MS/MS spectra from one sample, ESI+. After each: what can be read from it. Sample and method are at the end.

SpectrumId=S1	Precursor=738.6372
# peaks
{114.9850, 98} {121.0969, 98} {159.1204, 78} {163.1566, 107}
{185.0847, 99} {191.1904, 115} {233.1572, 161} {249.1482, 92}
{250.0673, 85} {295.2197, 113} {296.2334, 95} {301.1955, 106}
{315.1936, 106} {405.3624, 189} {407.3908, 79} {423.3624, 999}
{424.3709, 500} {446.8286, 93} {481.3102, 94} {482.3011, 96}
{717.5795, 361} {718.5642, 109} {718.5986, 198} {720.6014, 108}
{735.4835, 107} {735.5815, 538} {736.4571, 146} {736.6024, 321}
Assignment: Fragments with one fitting formula: 163.1566 C6H19N4O+, 121.0969 C4H13N2O2+. Formula: undetermined. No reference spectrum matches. Retention time: 657 s.

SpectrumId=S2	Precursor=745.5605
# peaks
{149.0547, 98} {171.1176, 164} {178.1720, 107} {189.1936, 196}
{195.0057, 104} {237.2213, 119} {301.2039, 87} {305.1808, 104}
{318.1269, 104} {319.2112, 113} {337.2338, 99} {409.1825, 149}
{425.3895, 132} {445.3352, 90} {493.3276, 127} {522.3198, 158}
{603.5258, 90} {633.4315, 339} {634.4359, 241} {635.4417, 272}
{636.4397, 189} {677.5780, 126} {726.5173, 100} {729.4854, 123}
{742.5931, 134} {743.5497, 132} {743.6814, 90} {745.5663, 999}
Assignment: Fragments with one fitting formula: 171.1176 C13H15+. Formula: undetermined. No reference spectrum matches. Retention time: 671 s.

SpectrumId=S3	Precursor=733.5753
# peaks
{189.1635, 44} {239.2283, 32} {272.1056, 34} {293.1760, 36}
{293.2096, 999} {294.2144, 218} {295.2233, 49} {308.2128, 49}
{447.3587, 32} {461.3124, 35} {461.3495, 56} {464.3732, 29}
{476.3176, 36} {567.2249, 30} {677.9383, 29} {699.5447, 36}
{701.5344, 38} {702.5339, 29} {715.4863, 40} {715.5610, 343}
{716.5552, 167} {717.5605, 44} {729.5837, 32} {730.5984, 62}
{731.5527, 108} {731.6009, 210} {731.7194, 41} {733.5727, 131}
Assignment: Best ion formula, uncertain: C46H78NaO5+. Retention time: 682 s.
Annotated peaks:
  189.1635: C14H21+
  295.2233: C16H32NaO3+
  715.5610: C46H76NaO4+ loss of H2O
  733.5727: C46H78NaO5+ (precursor)

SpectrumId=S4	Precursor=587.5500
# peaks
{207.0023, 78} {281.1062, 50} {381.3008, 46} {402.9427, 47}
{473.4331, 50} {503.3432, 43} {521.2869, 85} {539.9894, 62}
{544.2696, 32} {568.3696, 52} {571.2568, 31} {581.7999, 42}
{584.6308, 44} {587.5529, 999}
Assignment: Ion formula C36H72N2NaO2+; adduct and structure open. This ion alone may not settle the call. Retention time: 686 s.

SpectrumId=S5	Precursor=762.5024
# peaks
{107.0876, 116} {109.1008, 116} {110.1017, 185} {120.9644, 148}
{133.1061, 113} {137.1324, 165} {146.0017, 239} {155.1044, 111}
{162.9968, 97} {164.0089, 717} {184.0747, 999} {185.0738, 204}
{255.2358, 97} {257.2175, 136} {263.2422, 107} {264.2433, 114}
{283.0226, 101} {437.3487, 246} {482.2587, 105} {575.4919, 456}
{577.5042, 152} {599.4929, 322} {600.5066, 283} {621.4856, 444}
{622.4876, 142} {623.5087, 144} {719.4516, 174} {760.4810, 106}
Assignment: Best ion formula, uncertain: C41H74NNaO8P+. Likely class: Glycerophospholipids. Retention time: 731 s.
Annotated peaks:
  109.1008: C8H13+
  137.1324: C10H17+
  155.1044: C7H16NaO2+
  164.0089: C2H8NNaO4P+
  621.4856: C39H66NaO4+
  719.4516: C38H67NNaO8P+•

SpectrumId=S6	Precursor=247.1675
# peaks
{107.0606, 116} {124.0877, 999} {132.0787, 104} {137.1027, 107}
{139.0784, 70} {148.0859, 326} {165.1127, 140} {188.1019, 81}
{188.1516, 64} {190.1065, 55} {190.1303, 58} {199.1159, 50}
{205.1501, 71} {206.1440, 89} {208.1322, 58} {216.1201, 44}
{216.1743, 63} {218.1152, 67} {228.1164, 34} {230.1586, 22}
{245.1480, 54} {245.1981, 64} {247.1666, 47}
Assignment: Ion formula C16H23O2+; adduct and structure open. This scan alone may not settle the call. Retention time: 735 s.

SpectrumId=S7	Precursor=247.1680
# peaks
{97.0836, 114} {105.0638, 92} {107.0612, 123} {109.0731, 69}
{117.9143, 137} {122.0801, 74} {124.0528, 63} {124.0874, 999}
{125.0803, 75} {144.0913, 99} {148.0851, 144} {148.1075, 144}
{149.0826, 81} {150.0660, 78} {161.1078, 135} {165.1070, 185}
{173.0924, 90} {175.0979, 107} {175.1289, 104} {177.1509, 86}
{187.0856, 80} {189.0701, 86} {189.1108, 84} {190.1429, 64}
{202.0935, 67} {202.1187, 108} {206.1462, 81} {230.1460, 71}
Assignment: Ion formula C12H19N6+; adduct and structure open. This scan alone may not settle the call. Retention time: 736 s.
Annotated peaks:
  107.0612: C6H7N2+
  124.0874: C6H10N3+
  149.0826: C7H9N4+ loss of C5H10N2
  161.1078: C10H13N2+ loss of C2H6N4
  175.0979: C9H11N4+ loss of C3H8N2

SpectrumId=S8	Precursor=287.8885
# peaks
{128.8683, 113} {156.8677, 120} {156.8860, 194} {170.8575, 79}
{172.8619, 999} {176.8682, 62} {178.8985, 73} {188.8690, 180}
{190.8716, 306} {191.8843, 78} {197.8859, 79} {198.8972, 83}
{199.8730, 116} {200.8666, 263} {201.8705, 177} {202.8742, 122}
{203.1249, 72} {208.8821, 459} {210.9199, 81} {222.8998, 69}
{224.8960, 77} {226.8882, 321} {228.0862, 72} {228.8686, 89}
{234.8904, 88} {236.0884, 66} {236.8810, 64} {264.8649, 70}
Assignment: Best ion formula, uncertain: C4H5Cl2KNO5S+. This scan alone may not settle the call. Retention time: 750 s.
Annotated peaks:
  156.8677: Cl2KOS+
  172.8619: Cl2KO2S+
  191.8843: C3HCl2KNS+ loss of CH4O5
  198.8972: C2H2Cl2KO4+ loss of C2H3NOS
  199.8730: CHCl2KNO2S+ loss of C3H4O3
  202.8742: CH2Cl2KO3S+ loss of C3H3NO2
  208.8821: C3Cl2KO4+ loss of CH5NOS

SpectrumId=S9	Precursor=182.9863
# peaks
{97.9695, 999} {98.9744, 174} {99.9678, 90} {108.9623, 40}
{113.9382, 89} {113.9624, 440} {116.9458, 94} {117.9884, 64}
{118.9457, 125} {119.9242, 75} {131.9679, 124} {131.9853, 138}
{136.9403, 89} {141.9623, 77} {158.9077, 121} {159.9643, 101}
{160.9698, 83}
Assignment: Likely inorganic or metal-containing ion. This scan alone may not settle the call. Retention time: 784 s.

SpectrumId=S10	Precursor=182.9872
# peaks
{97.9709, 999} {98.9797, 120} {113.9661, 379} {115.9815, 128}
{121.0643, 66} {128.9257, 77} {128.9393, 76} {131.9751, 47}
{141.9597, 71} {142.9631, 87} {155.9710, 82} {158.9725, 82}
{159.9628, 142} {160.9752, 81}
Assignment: Likely inorganic or metal-containing ion. Retention time: 786 s.

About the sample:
Organism or sample type: Trachymyrmex septentrionalis fungus garden (with Leucoagaricus fungus)
Acquired on: maXis
Method: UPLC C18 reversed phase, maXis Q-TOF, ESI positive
Material: fungus garden
Extract: dichloromethane-methanol 2:1
Latitude and longitude as deposited: 34.68 N, 78.60 W
Setting: North Carolina (colony collection site)
Health: healthy
Title: Fungus-growing T. septentrionalis Gardens Extracts LC-MS/MS
